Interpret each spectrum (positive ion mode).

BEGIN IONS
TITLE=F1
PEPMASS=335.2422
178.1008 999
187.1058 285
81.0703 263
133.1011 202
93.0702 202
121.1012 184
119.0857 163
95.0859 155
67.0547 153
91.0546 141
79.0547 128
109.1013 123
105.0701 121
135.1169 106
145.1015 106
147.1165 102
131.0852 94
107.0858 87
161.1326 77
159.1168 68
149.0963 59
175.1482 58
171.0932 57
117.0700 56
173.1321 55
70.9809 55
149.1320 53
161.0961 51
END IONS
Fragments with one fitting formula: 161.1326 C12H17+, 159.1168 C12H15+, 149.0963 C10H13O+, 145.1015 C11H13+, 135.1169 C10H15+, 133.1011 C10H13+, 131.0852 C10H11+, 121.1012 C9H13+, 119.0857 C9H11+, 117.0700 C9H9+, 109.1013 C8H13+, 107.0858 C8H11+, 105.0701 C8H9+, 95.0859 C7H11+, 93.0702 C7H9+, 91.0546 C7H7+, 81.0703 C6H9+, 79.0547 C6H7+, 67.0547 C5H7+. No formula scored well. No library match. Eluted at 24.0 min.

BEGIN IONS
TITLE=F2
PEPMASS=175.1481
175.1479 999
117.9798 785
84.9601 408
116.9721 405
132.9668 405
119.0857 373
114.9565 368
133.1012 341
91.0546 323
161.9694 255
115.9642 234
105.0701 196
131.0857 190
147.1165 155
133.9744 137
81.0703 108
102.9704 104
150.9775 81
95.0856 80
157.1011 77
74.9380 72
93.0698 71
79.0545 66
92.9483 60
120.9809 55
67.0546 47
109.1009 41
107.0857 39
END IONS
Ion formula probably C13H19+. Possibly formed in the source. Eluted at 24.0 min.

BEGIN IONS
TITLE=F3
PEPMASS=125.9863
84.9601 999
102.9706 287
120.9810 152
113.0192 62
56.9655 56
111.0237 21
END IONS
Likely calcium adduct ion: CaC3H4NO2+. Eluted at 24.0 min.

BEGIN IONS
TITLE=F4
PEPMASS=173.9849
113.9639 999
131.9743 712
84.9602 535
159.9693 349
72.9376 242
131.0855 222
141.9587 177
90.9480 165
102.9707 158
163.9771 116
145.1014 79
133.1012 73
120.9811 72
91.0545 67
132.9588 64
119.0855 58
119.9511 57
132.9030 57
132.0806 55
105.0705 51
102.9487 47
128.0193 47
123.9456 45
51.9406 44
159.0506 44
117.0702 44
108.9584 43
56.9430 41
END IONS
Reads as inorganic or metal-containing ion. Eluted at 24.0 min.

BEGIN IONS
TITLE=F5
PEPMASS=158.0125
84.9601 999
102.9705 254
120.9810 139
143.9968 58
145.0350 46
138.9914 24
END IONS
Likely calcium adduct ion: CaC4H8NO3+. Eluted at 24.0 min.

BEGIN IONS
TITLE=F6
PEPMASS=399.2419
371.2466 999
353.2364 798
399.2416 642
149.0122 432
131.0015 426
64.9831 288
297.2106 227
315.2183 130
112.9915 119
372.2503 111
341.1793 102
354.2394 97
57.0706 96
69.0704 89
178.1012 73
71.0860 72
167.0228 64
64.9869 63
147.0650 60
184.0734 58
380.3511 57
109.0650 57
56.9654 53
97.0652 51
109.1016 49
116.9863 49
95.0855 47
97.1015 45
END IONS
Losses from the precursor: CH2O2 to 353.2364. Fragments with one fitting formula: 109.0650 C7H9O+, 97.0652 C6H9O+, 71.0860 C5H11+, 69.0704 C5H9+, 57.0706 C4H9+. No formula scored well. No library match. Eluted at 24.1 min.

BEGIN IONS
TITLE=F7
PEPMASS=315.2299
315.2295 999 C19H32NaO2+ precursor
75.0445 71 C3H7O2+
57.0341 38 C3H5O+
97.1015 22 C7H13+
57.0705 20 C4H9+
81.0702 13 C6H9+
69.0703 12 C5H9+
83.0857 11 C6H11+
185.8325 10
67.0544 10 C5H7+
71.0861 10 C5H11+
111.1169 10 C8H15+
271.9017 10
168.0789 8
159.1162 8
57.9880 8
END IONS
A weak lead: FA 18:3 methyl ester, C19H32O2, [M+Na]+. This ion alone may not settle the call. Eluted at 24.1 min.

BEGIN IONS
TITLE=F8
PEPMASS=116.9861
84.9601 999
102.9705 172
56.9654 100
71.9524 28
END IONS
Reads as inorganic or metal-containing ion. Eluted at 24.1 min.

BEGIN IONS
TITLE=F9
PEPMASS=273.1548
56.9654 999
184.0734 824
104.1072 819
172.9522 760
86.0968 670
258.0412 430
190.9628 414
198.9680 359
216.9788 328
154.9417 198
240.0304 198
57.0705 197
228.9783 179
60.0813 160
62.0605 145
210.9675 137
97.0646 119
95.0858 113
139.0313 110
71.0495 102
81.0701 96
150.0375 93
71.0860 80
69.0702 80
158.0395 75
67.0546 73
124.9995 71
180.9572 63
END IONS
Fragments with one fitting formula: 104.1072 C5H14NO+, 86.0968 C5H12N+, 71.0860 C5H11+, 71.0495 C4H7O+, 69.0702 C5H9+, 67.0546 C5H7+, 62.0605 C2H8NO+, 60.0813 C3H10N+, 57.0705 C4H9+. No formula scored well. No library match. Eluted at 24.1 min.

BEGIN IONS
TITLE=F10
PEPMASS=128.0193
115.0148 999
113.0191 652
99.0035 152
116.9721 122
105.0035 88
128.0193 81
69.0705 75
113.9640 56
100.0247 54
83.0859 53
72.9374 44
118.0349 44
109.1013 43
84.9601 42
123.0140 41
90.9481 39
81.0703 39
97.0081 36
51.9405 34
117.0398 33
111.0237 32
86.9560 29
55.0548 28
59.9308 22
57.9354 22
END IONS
No formula scored well. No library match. Eluted at 24.1 min.

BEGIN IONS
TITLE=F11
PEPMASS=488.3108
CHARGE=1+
445.2691 999 C21H43NaO6P+
176.9924 280 C3H7NaO5P+
488.3111 256 C23H48NNaO6P+ precursor
427.2585 100 C21H41NaO5P+
446.2725 99
145.9978 58 C2H6NNaO3P+
195.0032 52 C3H9NaO6P+
120.9664 40
365.3018 22
END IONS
Likely the lipid LPE O-18:1 (C23H48NO6P, [M+Na]+). Eluted at 24.1 min.

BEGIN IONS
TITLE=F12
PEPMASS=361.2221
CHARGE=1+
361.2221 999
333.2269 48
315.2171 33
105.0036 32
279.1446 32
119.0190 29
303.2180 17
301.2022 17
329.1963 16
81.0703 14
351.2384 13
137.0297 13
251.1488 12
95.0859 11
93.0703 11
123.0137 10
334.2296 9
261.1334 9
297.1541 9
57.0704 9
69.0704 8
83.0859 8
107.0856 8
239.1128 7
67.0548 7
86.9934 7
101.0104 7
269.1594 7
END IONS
Losses from the precursor: CH4O to 329.1963, CH2O2 to 315.2171, C2H4O2 to 301.2022. Fragments with one fitting formula: 107.0856 C8H11+, 95.0859 C7H11+, 93.0703 C7H9+, 83.0859 C6H11+, 81.0703 C6H9+, 69.0704 C5H9+, 67.0548 C5H7+, 57.0704 C4H9+. No formula scored well. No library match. Eluted at 24.1 min.

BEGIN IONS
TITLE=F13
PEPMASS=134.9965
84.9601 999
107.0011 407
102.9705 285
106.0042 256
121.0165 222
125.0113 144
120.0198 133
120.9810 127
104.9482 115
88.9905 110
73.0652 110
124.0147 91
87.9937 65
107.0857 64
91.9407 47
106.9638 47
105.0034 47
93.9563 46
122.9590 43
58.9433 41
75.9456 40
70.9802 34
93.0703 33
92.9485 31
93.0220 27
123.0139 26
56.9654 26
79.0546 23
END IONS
Reads as metal adduct ion. Eluted at 24.1 min.

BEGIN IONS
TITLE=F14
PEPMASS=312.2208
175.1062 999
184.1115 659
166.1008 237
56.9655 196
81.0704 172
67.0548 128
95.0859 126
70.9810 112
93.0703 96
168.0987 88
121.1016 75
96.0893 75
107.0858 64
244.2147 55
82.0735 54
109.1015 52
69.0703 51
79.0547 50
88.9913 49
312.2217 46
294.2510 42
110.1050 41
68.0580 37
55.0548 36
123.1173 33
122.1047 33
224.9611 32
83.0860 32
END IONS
Fragments with one fitting formula: 121.1016 C9H13+, 109.1015 C8H13+, 107.0858 C8H11+, 95.0859 C7H11+, 93.0703 C7H9+, 81.0704 C6H9+, 69.0703 C5H9+, 67.0548 C5H7+. No formula scored well. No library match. Eluted at 24.1 min.

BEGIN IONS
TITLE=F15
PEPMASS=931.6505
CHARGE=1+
466.3294 999 C23H49NO6P+
294.3156 614 C20H40N+
312.3260 380 C20H42NO+
448.3187 263 C23H47NO5P+
467.3327 104
155.0104 73 C3H8O5P+
392.2923 72 C20H43NO4P+
295.3189 55
313.3295 30
423.2870 29
142.0265 26
449.3220 25
198.0524 22
END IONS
Ion formula probably C46H97N2O12P2+. Eluted at 24.1 min.

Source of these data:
Sample origin: Pavona decussata
MS platform: ThermoTM Q-ExactiveTM mass spectrometer
Preparation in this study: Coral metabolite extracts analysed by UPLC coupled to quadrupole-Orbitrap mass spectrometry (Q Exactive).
Material: coral
Dataset: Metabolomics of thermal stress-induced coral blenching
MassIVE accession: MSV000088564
